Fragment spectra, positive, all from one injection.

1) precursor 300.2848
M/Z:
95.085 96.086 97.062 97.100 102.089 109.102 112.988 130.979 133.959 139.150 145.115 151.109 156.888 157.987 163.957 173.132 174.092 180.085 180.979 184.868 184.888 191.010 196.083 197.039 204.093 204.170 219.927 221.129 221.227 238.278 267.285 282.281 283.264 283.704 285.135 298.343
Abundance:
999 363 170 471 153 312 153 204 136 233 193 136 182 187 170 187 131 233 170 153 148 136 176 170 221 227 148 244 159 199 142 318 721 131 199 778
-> Ion formula C18H38NO2+; adduct and structure open. A better scan would help confirm this. Much of the strong signal is not assigned to this ion. tR 12.0 min.

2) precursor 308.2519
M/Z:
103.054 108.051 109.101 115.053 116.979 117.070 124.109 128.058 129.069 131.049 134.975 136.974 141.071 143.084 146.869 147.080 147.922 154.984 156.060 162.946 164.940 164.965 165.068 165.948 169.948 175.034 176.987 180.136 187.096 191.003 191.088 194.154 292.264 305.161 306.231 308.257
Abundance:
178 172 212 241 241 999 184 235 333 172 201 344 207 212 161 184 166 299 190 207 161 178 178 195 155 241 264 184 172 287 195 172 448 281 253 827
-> Ion formula C17H35NNaO2+; adduct and structure open. This ion alone may not settle the call. Much of the strong signal is not assigned to this ion. tR 11.2 min.

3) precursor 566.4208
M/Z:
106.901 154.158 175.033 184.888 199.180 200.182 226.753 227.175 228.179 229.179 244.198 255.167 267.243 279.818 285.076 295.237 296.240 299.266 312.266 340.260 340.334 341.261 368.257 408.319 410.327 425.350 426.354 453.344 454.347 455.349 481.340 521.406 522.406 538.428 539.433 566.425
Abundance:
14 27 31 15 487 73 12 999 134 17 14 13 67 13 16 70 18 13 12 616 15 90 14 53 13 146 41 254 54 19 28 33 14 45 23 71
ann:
- - - - [C11H23N2O+] - - [C12H23N2O2+] - - - - [C16H31N2O+] - - - - - - [C18H34N3O3+] - - - - - - - - - - - - - [C29H56N5O4+] - [C30H56N5O5+ precursor]
-> Tentatively Viscumamide, CCC(C)C1NC(=O)C(CC(C)C)NC(=O)C(C(C)CC)NC(=O)C(CC(C)C)NC(=O)C(CC(C)C)NC1=O or a related isomer (C30H55N5O5, [M+H]+). Class: Carboxylic acids and derivatives. Estimated probability 0.52. tR 10.5 min.
Ranked candidates for C30H55N5O5 [M+H]+: CC(C)CC1NC(=O)C(CC(C)C)NC(=O)C(CC(C)C)NC(=O)C(CC(C)C)NC(=O)C(CC(C)C)NC1=O, p=0.19; Viscumamide, CCC(C)C1NC(=O)C(CC(C)C)NC(=O)C(C(C)CC)NC(=O)C(CC(C)C)NC(=O)C(CC(C)C)NC1=O, p=0.13; Clavatustide C, CCC(C)C1NC(=O)C(CC(C)C)NC(=O)C(CC(C)C)NC(=O)C(CC(C)C)NC(=O)C(C(C)CC)NC1=O, p=0.07; Cyclo-(L-Ile-Leu-Leu-Leu-Leu), CCC(C)C1NC(=O)C(CC(C)C)NC(=O)C(CC(C)C)NC(=O)C(CC(C)C)NC(=O)C(CC(C)C)NC1=O, p=0.07; other, p=0.54

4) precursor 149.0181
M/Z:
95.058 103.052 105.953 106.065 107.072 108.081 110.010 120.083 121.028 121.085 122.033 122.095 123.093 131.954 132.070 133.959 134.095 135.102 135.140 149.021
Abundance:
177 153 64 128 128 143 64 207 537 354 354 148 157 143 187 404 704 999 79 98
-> No formula scored well. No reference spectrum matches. tR 14.4 min.

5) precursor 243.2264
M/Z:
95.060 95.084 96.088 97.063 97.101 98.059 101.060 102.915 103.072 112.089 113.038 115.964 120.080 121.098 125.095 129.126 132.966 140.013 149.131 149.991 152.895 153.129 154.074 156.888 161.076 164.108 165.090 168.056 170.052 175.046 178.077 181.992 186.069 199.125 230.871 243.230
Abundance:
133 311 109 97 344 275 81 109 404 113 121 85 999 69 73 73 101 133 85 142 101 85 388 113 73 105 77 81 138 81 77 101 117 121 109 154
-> No formula scored well. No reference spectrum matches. tR 12.8 min.

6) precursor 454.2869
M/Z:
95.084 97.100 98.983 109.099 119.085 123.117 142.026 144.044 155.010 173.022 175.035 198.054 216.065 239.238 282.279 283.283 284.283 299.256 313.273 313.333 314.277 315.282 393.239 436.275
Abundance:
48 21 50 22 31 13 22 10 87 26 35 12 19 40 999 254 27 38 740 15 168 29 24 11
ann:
[C7H11+] - [H4O4P+] - - - - - - - - - - - [C18H36NO+] - - - [C19H37O3+] - - - - -
-> Likely the lipid LPE 16:0 (C21H44NO7P, [M+H]+). Estimated probability 0.83. tR 10.6 min.

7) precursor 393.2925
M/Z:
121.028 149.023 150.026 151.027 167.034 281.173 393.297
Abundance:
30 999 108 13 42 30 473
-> Ion C22H42NaO4+, likely [M+Na]+ of C22H42O4; structure open. tR 14.4 min.

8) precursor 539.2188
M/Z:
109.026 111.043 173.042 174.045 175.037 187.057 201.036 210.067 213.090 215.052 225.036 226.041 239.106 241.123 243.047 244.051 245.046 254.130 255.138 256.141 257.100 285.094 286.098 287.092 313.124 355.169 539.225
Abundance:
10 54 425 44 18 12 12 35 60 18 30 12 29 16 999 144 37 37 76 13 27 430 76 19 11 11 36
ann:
- [C6H7O2+] [C11H9S+] - - - - - [C14H13O2+] - - - - - [C14H11O2S+] - - - - - - [C17H17O2S+] - - - - [C34H35O4S+ precursor]
-> Ion formula probably C34H35O4S+. Estimated probability 0.67. tR 11.9 min.

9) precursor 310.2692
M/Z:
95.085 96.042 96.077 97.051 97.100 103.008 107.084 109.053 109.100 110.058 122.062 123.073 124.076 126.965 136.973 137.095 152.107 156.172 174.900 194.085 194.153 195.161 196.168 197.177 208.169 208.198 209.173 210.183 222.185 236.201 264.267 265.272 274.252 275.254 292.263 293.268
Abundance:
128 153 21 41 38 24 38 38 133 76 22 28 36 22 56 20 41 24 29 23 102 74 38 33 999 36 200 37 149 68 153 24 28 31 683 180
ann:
[C7H11+] [C5H6NO+] - - - - - - [C8H13+] [C6H8NO+] - - - - - - [C9H14NO+] - - - [C12H20NO+] - - - [C13H22NO+] - - - [C14H24NO+] [C15H26NO+] [C18H34N+] - - - [C19H34NO+] -
-> Ion formula probably C19H36NO2+. A better scan would help confirm this. Estimated probability 0.57. tR 10.7 min.

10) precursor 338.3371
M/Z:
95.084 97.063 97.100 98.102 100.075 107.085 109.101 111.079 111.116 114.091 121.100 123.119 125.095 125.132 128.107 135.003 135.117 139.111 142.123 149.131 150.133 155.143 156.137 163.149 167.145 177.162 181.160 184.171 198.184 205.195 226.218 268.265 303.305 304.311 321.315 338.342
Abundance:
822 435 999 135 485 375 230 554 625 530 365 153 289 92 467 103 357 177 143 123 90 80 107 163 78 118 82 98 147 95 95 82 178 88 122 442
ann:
[C7H11+] [C6H9O+] [C7H13+] - [C5H10NO+] [C8H11+] [C8H13+] [C7H11O+] [C8H15+] [C6H12NO+] [C9H13+] - [C8H13O+] [C9H17+] [C7H14NO+] - [C10H15+] [C9H15O+] [C8H16NO+] [C11H17+] - [C10H19O+] [C9H18NO+] [C12H19+] - [C13H21+] [C12H21O+] - [C12H24NO+] - [C14H28NO+] [C17H34NO+] [C22H39+] - [C22H41O+] [C22H44NO+ precursor]
-> A weak lead: FA 22:1 amide, C22H43NO, [M+H]+. Estimated probability 0.50. tR 14.6 min.

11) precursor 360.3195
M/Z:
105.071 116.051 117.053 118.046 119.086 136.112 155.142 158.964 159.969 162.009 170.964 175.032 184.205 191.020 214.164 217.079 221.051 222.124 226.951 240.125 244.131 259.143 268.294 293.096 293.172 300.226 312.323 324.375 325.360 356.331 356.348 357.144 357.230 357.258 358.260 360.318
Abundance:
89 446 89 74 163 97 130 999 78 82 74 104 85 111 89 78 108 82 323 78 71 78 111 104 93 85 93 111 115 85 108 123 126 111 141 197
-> Ion formula C22H43NNaO+; adduct and structure open. This ion alone may not settle the call. Much of the strong signal is not assigned to this ion. tR 14.5 min.

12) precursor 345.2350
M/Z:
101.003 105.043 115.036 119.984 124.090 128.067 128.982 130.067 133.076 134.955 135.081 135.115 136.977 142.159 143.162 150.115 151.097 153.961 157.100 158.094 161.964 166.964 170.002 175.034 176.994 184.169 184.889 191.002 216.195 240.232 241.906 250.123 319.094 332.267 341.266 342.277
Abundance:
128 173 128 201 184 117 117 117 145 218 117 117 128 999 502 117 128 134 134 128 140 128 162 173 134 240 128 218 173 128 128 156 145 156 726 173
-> Losses from the precursor: C5H7NO3 to 216.195, C8H13NO5 to 142.159. Small ions: 142.159 C9H20N+. No formula scored well. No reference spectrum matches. tR 11.8 min.

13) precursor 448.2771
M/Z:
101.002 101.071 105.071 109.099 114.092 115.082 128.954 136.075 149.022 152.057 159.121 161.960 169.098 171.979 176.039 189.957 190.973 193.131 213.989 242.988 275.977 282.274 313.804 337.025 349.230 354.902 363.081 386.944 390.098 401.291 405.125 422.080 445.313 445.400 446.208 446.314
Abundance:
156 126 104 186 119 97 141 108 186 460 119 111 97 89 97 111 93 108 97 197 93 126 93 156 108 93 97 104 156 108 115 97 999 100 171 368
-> Ion formula probably C22H43NO6P+. This ion alone may not settle the call. Much of the strong signal is not assigned to this ion. tR 10.5 min.

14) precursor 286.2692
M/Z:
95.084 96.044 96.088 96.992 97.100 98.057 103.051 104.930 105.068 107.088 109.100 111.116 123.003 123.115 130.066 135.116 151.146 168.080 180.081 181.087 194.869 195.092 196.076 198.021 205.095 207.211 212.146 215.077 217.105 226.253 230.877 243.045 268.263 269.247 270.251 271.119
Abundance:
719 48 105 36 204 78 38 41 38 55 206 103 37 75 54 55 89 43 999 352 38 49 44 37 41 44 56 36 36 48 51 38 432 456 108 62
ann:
[C7H11+] - - - [C7H13+] - - - - - [C8H13+] [C8H15+] - [C9H15+] - [C10H15+] [C11H19+] - - - - - - - - [C15H27+] - - - [C15H32N+] - - [C17H34NO+] [C17H33O2+] - -
-> Ion formula probably C17H36NO2+. Estimated probability 0.71. tR 11.2 min.

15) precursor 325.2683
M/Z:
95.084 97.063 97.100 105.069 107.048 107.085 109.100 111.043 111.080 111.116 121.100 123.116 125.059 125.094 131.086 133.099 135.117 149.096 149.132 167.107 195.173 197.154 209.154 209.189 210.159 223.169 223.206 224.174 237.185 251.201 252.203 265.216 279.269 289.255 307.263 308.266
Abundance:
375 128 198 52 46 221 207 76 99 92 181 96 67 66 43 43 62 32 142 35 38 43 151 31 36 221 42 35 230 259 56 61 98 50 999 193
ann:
[C7H11+] [C6H9O+] [C7H13+] [C8H9+] [C7H7O+] [C8H11+] [C8H13+] [C6H7O2+] [C7H11O+] [C8H15+] [C9H13+] [C9H15+] [C7H9O2+] [C8H13O+] [C10H11+] [C10H13+] [C10H15+] - [C11H17+] - - [C12H21O2+] [C13H21O2+] - - [C14H23O2+] [C15H27O+] - [C15H25O2+] [C16H27O2+] - [C17H29O2+] [C19H35O+] - [C20H35O2+] -
-> Ion formula probably C20H37O3+. Estimated probability 0.68. tR 12.1 min.

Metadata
Organism or sample type: Photorhabdus or Xenorhabdus
Mass spectrometer: impact
Preparation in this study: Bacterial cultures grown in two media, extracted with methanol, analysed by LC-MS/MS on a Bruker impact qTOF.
Method: Bruker impact qTOF LC-MS/MS
Extract: methanol
Material: bacterial culture extract
Project: PhotoXeno Thai screen
Tags: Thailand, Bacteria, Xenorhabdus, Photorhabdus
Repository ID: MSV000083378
